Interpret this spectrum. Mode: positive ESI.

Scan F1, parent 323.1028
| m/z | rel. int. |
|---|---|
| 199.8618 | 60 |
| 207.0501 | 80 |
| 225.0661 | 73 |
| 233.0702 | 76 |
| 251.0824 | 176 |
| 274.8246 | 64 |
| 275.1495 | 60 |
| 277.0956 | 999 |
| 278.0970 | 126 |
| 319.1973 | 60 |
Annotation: Precursor loses CH2O2 to 277.0956. Likely formula C18H14N2O4 ([M+H]+, ion C18H15N2O4+). This scan alone may not settle the call. (p = 0.77). It comes off at 115 s.

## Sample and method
Organism or sample type: Homo sapiens
Mass spectrometer: maXis
Study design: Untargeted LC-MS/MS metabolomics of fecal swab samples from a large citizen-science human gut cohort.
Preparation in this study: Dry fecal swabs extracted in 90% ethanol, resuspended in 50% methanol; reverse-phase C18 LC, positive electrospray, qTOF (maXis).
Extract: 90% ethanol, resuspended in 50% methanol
Clinical group: unhealthy (not otherwise specified)
Material: feces
Project: AmericanGut3K dataset
Repository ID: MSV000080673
